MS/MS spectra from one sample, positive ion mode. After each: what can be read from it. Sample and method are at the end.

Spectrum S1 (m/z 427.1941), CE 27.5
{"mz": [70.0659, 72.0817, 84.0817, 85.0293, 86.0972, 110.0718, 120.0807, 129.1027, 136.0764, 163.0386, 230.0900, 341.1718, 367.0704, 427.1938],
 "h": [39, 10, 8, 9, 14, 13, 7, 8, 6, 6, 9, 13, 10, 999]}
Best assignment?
By mass alone: 136.0764 C8H10NO+, 129.1027 C6H13N2O+, 120.0807 C8H10N+, 110.0718 C5H8N3+. Often a marker: 136.0764 (tyrosine immonium), 120.0807 (phenylalanine immonium), 110.0718 (histidine immonium); isomers are possible. No confident formula. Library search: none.

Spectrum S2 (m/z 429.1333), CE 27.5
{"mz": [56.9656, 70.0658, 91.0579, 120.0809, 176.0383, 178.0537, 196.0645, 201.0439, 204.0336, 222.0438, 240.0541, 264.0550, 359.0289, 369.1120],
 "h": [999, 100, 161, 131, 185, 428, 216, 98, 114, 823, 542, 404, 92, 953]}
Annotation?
Neutral losses: C2H4O2 to 369.1120. By mass alone: 120.0809 C8H10N+. No confident formula. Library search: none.

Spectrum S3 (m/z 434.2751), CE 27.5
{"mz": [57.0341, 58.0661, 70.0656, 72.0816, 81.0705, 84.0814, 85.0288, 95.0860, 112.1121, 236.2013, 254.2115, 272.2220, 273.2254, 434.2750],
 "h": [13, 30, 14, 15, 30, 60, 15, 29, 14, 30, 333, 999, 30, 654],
 "ann": ["", "", "", "", "", "C5H10N+", "", "", "", "", "C15H28NO2+", "C15H30NO3+", "", "precursor"]}
Which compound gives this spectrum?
Ion C21H40NO8+, likely [M+H]+ of C21H39NO8; structure open. (p = 0.83).

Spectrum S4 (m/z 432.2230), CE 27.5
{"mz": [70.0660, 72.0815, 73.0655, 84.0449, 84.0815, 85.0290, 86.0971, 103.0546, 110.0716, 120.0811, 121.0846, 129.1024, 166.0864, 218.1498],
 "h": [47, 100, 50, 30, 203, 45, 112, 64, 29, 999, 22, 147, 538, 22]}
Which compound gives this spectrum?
By mass alone: 129.1024 C6H13N2O+, 120.0811 C8H10N+, 103.0546 C8H7+. Often a marker: 120.0811 (phenylalanine immonium); isomers are possible. No confident formula. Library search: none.

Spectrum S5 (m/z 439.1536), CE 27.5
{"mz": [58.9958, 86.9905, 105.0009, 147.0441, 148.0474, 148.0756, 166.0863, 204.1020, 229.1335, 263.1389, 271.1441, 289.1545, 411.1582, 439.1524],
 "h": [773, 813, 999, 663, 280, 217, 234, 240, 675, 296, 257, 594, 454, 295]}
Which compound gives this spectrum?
Neutral losses: CO to 411.1582. No confident formula. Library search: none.

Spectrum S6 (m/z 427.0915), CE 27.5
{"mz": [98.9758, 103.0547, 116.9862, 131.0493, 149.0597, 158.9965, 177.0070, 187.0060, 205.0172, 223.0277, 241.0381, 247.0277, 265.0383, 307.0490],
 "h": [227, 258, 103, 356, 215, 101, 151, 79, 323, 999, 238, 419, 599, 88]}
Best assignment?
Neutral losses: C6H10O5 to 265.0383, C6H12O6 to 247.0277. By mass alone: 103.0547 C8H7+. No confident formula. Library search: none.

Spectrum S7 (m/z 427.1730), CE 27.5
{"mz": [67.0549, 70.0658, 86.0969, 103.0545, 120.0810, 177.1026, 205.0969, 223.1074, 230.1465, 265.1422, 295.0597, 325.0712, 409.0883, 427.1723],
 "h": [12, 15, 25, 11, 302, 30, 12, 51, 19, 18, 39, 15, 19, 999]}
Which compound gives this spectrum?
By mass alone: 120.0810 C8H10N+, 86.0969 C5H12N+. Often a marker: 120.0810 (phenylalanine immonium); isomers are possible. No confident formula. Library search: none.

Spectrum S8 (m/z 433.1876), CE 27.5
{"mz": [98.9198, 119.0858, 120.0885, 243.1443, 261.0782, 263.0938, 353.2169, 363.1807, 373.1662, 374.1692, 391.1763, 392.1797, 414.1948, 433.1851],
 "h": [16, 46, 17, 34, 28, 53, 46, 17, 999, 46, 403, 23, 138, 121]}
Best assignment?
Neutral losses: C2H2O to 391.1763, C2H4O2 to 373.1662. Formula candidates: C24H25N4O4+ 0.12. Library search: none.

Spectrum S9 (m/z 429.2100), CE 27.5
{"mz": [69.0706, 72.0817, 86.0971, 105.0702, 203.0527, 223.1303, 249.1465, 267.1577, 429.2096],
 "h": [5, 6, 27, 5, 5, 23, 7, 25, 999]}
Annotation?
Neutral losses: C6H10O5 to 267.1577, C6H12O6 to 249.1465. By mass alone: 105.0702 C8H9+, 86.0971 C5H12N+. Often a marker: 86.0971 (leucine or isoleucine immonium); isomers are possible. No confident formula. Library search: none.

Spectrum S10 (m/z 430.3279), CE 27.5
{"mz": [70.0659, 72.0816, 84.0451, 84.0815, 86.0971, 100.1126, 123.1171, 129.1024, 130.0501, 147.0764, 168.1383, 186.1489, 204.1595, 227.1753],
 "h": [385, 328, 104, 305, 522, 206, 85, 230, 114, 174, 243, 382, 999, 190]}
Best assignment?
By mass alone: 168.1383 C10H18NO+, 147.0764 C5H11N2O3+, 130.0501 C5H8NO3+, 129.1024 C6H13N2O+, 123.1171 C9H15+, 100.1126 C6H14N+, 86.0971 C5H12N+, 84.0451 C4H6NO+. Often a marker: 86.0971 (leucine or isoleucine immonium); isomers are possible. No confident formula. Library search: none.

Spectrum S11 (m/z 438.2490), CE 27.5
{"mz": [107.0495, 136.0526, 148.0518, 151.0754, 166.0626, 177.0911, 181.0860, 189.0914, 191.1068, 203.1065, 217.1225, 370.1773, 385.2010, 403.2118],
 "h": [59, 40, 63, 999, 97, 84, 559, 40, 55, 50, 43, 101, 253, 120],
 "ann": ["C7H7O+", "", "", "C9H11O2+", "", "C11H13O2+", "C10H13O3+", "C12H13O2+", "C12H15O2+", "C13H15O2+", "C14H17O2+", "C22H26O5+•", "C23H29O5+ (2 H2O + NH3 lost)", "C23H31O6+ (H2O + NH3 lost)"]}
Annotation?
Tentatively COc1ccc(CC(CO)C(CO)Cc2cc(OC)c(OC)c(OC)c2)cc1OC (C23H32O7, [M+NH4]+). (p = 0.66).
Structure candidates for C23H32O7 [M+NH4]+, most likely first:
- 0.66 COc1ccc(CC(CO)C(CO)Cc2cc(OC)c(OC)c(OC)c2)cc1OC
- 0.34 other

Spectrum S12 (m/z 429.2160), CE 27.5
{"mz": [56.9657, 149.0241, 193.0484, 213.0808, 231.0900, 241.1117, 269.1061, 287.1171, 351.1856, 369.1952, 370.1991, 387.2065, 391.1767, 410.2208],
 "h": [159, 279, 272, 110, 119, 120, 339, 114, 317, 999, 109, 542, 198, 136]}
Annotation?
Neutral losses: C2H2O to 387.2065, C2H4O2 to 369.1952. No confident formula. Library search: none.

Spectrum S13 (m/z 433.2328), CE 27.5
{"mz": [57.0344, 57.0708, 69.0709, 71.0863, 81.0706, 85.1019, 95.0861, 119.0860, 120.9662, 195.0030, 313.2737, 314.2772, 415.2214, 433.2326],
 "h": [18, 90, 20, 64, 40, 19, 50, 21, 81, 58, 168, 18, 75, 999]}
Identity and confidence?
By mass alone: 119.0860 C9H11+, 95.0861 C7H11+. No confident formula. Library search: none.

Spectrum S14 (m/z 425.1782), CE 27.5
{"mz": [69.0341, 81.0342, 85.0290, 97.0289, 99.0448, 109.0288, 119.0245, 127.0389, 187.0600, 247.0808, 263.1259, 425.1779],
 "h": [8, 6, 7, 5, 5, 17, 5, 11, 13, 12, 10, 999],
 "ann": ["C4H5O+", "C5H5O+", "C4H5O2+", "C5H5O2+", "C5H7O2+", "C6H5O2+", "", "C6H7O3+", "C8H11O5+", "C10H15O7+", "C13H20NaO4+", "precursor"]}
What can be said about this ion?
Best ion formula, uncertain: C19H30NaO9+. (p = 0.74).

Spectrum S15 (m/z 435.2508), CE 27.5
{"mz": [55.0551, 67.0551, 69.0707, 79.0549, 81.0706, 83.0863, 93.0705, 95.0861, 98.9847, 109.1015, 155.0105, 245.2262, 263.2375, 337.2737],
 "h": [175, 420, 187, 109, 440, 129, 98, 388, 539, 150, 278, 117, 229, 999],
 "ann": ["C4H7+", "C5H7+", "C5H9+", "C6H7+", "C6H9+", "C6H11+", "C7H9+", "C7H11+", "H4O4P+", "C8H13+", "C3H8O5P+", "C18H29+", "C18H31O+", "C21H37O3+ (H3PO4 lost)"]}
Which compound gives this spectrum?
Tentatively the lipid LPA 18:2 (C21H39O7P, [M+H]+). (p = 0.51).

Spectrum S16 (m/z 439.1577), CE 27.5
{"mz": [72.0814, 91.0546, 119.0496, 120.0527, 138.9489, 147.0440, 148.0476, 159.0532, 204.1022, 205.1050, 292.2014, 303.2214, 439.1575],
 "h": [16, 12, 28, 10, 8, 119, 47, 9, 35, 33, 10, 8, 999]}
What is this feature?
By mass alone: 91.0546 C7H7+. No confident formula. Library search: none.

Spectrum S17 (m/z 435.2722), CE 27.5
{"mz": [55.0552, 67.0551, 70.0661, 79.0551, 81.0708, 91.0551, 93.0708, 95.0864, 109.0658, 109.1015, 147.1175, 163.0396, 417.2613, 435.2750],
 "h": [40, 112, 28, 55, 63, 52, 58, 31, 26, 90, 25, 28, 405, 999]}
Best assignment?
Neutral losses: H2O to 417.2613. By mass alone: 147.1175 C11H15+, 109.1015 C8H13+. No confident formula. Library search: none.

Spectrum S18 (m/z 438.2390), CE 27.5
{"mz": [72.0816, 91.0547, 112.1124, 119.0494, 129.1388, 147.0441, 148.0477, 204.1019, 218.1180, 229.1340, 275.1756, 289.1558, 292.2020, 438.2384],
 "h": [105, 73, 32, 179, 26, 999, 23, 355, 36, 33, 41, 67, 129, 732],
 "ann": ["C4H10N+", "C7H7+", "", "C8H7O+", "", "C9H7O2+", "", "C12H14NO2+", "", "", "C16H23N2O2+", "C16H21N2O3+", "C16H26N3O2+", "precursor"]}
What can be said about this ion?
Tentatively Dicoumaroyl Spermidine, O=C(C=Cc1ccc(O)cc1)NCCCCNCCCNC(=O)C=Cc1ccc(O)cc1 (C25H31N3O4, [M+H]+). (p = 0.52).
Structure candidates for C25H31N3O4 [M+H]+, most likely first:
- 0.52 Dicoumaroyl Spermidine, O=C(C=Cc1ccc(O)cc1)NCCCCNCCCNC(=O)C=Cc1ccc(O)cc1
- 0.09 O=C1CC(c2ccc(O)cc2)NCCCN(C(=O)C=Cc2ccc(O)cc2)CCCCN1
- 0.03 O=C1CC(c2ccc(O)cc2)NCCCCN(C(=O)C=Cc2ccc(O)cc2)CCCN1 (in silico)
- 0.36 other

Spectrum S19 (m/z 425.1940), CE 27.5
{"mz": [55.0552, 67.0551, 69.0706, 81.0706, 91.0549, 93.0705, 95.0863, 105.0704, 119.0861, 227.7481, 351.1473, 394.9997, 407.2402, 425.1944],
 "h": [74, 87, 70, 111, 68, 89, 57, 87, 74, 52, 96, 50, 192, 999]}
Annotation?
By mass alone: 119.0861 C9H11+, 105.0704 C8H9+, 93.0705 C7H9+, 91.0549 C7H7+. Often a marker: 91.0549 (benzyl or tropylium); isomers are possible. No confident formula. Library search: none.

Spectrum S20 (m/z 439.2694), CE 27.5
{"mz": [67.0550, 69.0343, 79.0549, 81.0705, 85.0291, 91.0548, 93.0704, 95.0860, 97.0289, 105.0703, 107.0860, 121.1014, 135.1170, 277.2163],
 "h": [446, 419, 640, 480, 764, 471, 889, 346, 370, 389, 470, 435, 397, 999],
 "ann": ["C5H7+", "C4H5O+", "C6H7+", "C6H9+", "C4H5O2+", "C7H7+", "C7H9+", "C7H11+", "C5H5O2+", "C8H9+", "C8H11+", "C9H13+", "C10H15+", "C18H29O2+"]}
Which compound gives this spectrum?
Ion C24H39O7+, likely [M+H]+ of C24H38O7; structure open. (p = 0.82).

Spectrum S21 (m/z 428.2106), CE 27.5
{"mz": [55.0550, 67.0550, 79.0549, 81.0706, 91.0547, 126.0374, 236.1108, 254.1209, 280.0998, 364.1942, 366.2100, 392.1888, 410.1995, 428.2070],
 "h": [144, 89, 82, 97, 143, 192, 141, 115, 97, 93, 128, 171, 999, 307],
 "ann": ["C4H7+", "C5H7+", "C6H7+", "C6H9+", "C7H7+", "C6H8NS+", "C13H18NOS+", "C13H20NO2S+", "C14H18NO3S+", "C20H30NO3S+ (CH2O2 + H2O lost)", "C20H32NO3S+ (CH2O3 lost)", "C21H30NO4S+ (2 H2O lost)", "C21H32NO5S+ (H2O lost)", "precursor"]}
Best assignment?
Best ion formula, uncertain: C21H34NO6S+. (p = 0.89).

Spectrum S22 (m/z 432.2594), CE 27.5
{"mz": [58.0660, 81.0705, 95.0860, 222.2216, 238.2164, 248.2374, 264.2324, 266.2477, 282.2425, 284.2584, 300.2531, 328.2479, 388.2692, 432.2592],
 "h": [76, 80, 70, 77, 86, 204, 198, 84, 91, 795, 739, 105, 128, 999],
 "ann": ["C3H8N+", "C6H9+", "C7H11+", "C15H28N+", "C15H28NO+", "C17H30N+", "C17H30NO+", "C17H32NO+", "C17H32NO2+", "C17H34NO2+", "C17H34NO3+", "C18H34NO4+", "C20H38NO6+ (CO2 lost)", "precursor"]}
Identity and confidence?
Best ion formula, uncertain: C21H38NO8+. (p = 0.63).

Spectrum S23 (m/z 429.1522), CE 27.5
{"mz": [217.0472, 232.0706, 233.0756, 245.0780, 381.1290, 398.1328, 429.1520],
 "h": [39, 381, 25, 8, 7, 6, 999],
 "ann": ["C10H10NaO4+", "C11H13NaO4+•", "", "", "", "", "precursor"]}
What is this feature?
Tentatively COc1cc(C(O)C(CO)Oc2c(OC)cc(C=CCO)cc2OC)ccc1O (C21H26O8, [M+Na]+). (p = 0.60).
Structure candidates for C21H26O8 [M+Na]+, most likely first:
- 0.60 COc1cc(C(O)C(CO)Oc2c(OC)cc(C=CCO)cc2OC)ccc1O
- 0.04 COc1ccc(C(O)C(CO)Oc2c(OC)cc(C=CCO)cc2OC)cc1O
- 0.36 other

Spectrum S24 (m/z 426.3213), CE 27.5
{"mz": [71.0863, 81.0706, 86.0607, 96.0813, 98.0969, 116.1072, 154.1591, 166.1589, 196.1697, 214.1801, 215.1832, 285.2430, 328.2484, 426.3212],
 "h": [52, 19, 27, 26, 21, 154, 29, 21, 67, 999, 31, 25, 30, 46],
 "ann": ["C5H11+", "", "", "", "", "C6H14NO+", "", "", "C12H22NO+", "C12H24NO2+", "", "", "", "precursor"]}
Annotation?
Best ion formula, uncertain: C24H44NO5+. (p = 0.78).

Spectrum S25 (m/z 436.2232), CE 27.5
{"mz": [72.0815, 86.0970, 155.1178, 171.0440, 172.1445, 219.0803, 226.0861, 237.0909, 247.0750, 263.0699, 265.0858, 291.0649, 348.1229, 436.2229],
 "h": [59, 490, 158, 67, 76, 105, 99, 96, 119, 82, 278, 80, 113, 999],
 "ann": ["C4H10N+", "C5H12N+", "C8H15N2O+", "C11H7O2+", "C8H18N3O+", "C16H11O+", "C14H12NO2+", "C16H13O2+", "C17H11O2+", "C17H11O3+", "C17H13O3+", "C18H11O4+", "C21H18NO4+ (C4H12N2 lost)", "precursor"]}
What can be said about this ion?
Ion C25H30N3O4+, likely [M+H]+ of C25H29N3O4; structure open. (p = 0.87).

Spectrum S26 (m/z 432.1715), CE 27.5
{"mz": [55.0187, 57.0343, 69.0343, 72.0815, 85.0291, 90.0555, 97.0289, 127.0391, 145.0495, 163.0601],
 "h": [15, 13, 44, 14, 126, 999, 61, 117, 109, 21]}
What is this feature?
Formula candidates: C15H30NO13+ 0.86. If C15H30NO13+: peaks explained: 145.0495 C6H9O4+, 127.0391 C6H7O3+, 97.0289 C5H5O2+, 85.0291 C4H5O2+, 69.0343 C4H5O+. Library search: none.

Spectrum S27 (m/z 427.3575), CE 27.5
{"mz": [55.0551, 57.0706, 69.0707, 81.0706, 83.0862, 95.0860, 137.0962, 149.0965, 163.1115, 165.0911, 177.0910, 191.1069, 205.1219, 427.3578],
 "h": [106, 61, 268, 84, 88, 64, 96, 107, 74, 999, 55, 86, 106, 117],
 "ann": ["C4H7+", "C4H9+", "C5H9+", "C6H9+", "C6H11+", "C7H11+", "C9H13O+", "C10H13O+", "C11H15O+", "C10H13O2+", "C11H13O2+", "C12H15O2+", "C13H17O2+", "precursor"]}
Identity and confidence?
Ion C29H47O2+, likely [M+H]+ of C29H46O2; structure open. (p = 0.85).
Structure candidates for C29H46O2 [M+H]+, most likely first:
- 0.49 CC(C)=CCCC(C)=CCCC(C)CCCC1(C)CCc2c(C)c(O)c(C)c(C)c2O1
- 0.51 other

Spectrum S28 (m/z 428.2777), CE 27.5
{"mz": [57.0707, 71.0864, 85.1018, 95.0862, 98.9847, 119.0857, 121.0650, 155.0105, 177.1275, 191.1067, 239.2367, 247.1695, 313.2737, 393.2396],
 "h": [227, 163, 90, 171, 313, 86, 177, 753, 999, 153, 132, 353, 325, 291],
 "ann": ["C4H9+", "C5H11+", "C6H13+", "C7H11+", "H4O4P+", "C9H11+", "C8H9O+", "C3H8O5P+", "C12H17O+", "C12H15O2+", "C16H31O+", "C16H23O2+", "", "C19H38O6P+ (H2O + NH3 lost)"]}
Identity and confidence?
Tentatively the lipid LPA 16:0 (C19H39O7P, [M+NH4]+). (p = 0.58).

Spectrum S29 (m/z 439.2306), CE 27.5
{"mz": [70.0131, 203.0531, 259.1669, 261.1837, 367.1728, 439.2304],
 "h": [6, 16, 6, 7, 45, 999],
 "ann": ["", "C6H12NaO6+", "C15H24NaO2+", "C15H26NaO2+", "C17H28NaO7+ (C4H8O lost)", "precursor"]}
Best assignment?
Ion C21H36NaO8+, likely [M+Na]+ of C21H36O8; structure open. (p = 0.74).
Structure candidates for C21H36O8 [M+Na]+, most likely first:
- 0.37 C=CC(C)(O)CC=CC1(C)CCC(C(C)(C)OC2OC(CO)C(O)C(O)C2O)O1
- 0.05 CC(C)(OC1OC(CO)C(O)C(O)C1O)C1CCC23COC(C)(CCC2O)C3C1
- 0.05 CC1C(=O)CC(O)C2(C)CCC(C(C)(C)OC3OC(CO)C(O)C(O)C3O)CC12
- 0.05 C=C1CC(O)C(O)C2(C)CCC(C(C)(C)OC3OC(CO)C(O)C(O)C3O)CC12
- 0.48 other

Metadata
Study organism: Pinellia ternata
MS platform: Q Exactive
Project: Reference metabolome of Pinellia ternata, several tissues, redundant spectra removed
